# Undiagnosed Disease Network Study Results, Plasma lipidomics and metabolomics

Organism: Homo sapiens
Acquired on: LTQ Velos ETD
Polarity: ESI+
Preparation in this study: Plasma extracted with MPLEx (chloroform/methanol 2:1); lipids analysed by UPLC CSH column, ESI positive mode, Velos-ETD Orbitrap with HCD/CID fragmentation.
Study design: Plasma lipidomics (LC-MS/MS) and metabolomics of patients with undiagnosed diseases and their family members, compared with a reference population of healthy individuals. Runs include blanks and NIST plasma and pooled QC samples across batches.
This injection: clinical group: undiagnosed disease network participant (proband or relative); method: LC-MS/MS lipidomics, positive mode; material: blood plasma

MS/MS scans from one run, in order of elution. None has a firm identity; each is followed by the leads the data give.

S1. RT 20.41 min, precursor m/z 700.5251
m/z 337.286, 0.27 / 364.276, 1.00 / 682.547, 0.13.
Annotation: Tentatively the lipid PE 34:1 (C39H76NO8P, [M+H-H2O]+).
Peak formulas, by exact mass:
  337.286: C18H42O3P+

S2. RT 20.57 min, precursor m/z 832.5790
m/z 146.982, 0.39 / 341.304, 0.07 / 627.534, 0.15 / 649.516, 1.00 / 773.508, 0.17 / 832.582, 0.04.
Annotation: Tentatively the lipid PC 38:4 (C46H84NO8P, [M+Na]+).
Peak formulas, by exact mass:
  146.982: C2H5NaO4P+
  341.304: C21H41O3+
  773.508: C43H75NaO8P+ (C3H9N lost)
  832.582: C46H84NNaO8P+ (precursor)

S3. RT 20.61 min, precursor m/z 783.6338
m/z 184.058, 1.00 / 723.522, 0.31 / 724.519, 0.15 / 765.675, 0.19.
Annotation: Ion formula probably C45H88N2O6P+. A better scan would help confirm this. Some main peaks are unassigned, so the spectrum may be mixed.

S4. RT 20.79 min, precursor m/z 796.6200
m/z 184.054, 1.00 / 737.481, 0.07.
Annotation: Ion formula probably C46H87NO7P+. A better scan would help confirm this.

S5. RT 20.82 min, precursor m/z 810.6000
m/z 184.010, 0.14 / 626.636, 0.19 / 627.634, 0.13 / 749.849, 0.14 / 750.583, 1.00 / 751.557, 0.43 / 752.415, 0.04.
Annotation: Ion formula probably C46H85NO8P+. A better scan would help confirm this.

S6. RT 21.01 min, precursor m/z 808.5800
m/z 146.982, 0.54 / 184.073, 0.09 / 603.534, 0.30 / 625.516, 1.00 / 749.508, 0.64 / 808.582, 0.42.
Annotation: Ion formula probably C44H84NNaO8P+. Class: Glycerophospholipids.
Peak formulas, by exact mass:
  146.982: C2H5NaO4P+
  603.534: C39H71O4+
  749.508: C41H75NaO8P+ (C3H9N lost)
  808.582: C44H84NNaO8P+ (precursor)

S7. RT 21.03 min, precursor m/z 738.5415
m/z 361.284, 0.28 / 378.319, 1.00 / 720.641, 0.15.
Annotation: Composition C42H77NO7P+; not identified further. A better scan would help confirm this.

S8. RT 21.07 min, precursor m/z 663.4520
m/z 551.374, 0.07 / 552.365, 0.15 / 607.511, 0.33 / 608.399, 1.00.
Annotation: [M+H]+ of C42H63O4P, probably Tris(2,4-di-tert-butylphenyl)phosphate, CC(C)(C)c1ccc(OP(=O)(Oc2ccc(C(C)(C)C)cc2C(C)(C)C)Oc2ccc(C(C)(C)C)cc2C(C)(C)C)c(C(C)(C)C)c1. A better scan would help confirm this.
Peak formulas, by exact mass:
  608.399: C38H57O4P+•
Structure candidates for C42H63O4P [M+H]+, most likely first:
  Tris(2,4-di-tert-butylphenyl)phosphate, CC(C)(C)c1ccc(OP(=O)(Oc2ccc(C(C)(C)C)cc2C(C)(C)C)Oc2ccc(C(C)(C)C)cc2C(C)(C)C)c(C(C)(C)C)c1: 0.78
  none of these: 0.22
